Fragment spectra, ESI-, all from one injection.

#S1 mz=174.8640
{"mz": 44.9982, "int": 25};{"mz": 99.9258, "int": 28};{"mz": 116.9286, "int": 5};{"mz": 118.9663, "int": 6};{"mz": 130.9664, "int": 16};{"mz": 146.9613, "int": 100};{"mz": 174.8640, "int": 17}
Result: Reads as inorganic or metal-containing ion. The spectrum may be mixed. RT = 444 s Collision energy 30.

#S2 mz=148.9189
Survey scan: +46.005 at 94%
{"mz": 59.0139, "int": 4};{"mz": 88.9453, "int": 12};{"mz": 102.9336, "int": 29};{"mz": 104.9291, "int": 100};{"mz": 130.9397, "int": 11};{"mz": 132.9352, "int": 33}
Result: Reads as inorganic or metal-containing ion. RT = 444 s Collision energy 30.

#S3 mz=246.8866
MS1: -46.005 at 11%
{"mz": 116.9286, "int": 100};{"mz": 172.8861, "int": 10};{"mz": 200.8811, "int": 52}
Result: Reads as inorganic or metal-containing ion. RT = 444 s Collision energy 30.

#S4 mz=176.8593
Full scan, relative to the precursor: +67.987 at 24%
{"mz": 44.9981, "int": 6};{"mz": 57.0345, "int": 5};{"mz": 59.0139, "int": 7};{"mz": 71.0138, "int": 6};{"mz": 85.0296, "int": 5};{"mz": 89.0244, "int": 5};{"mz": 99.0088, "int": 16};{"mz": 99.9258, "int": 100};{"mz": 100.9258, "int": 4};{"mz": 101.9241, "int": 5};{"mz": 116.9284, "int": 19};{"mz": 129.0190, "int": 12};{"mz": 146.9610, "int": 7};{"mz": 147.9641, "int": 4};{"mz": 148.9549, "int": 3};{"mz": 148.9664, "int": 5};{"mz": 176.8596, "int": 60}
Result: No confident match or formula. RT = 444 s Collision energy 30.

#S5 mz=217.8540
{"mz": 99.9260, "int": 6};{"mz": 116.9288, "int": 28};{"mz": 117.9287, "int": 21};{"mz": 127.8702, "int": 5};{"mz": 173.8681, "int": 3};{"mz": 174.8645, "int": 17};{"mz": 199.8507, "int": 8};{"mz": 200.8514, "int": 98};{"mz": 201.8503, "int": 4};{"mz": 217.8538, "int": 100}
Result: Reads as inorganic or metal-containing ion. RT = 444 s Collision energy 30.

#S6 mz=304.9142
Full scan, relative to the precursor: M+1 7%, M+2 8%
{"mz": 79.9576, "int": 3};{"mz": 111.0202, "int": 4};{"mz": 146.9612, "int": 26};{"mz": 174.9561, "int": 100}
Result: Reads as inorganic or metal-containing ion. This scan alone may not settle the call. RT = 444 s Collision energy 30.

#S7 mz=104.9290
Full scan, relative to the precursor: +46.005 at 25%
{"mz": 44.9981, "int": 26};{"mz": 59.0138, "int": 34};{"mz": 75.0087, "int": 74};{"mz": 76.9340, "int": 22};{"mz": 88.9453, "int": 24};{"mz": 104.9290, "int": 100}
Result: Reads as inorganic or metal-containing ion. This scan alone may not settle the call. RT = 444 s Collision energy 30.

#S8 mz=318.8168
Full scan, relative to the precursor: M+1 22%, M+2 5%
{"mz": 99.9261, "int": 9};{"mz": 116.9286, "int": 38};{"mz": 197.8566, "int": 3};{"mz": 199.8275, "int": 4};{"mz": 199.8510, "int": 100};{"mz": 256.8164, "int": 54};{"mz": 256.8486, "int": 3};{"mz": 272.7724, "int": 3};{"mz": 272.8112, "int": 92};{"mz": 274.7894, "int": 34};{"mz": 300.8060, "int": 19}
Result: Reads as inorganic or metal-containing ion. RT = 445 s Collision energy 30.

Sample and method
Organism: Lacticaseibacillus casei
MS platform: Thermo Orbitrap Exploris 120
Preparation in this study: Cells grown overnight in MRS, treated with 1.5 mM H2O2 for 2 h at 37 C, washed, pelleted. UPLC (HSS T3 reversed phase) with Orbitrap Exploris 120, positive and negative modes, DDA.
Treatment: hydrogen peroxide oxidative stress
Method: negative ion mode, reversed phase
Medium: MRS
Dose: 1.5 mM
Genotype: wild type
Material: bacterial cells
Time: 2 hours
Study: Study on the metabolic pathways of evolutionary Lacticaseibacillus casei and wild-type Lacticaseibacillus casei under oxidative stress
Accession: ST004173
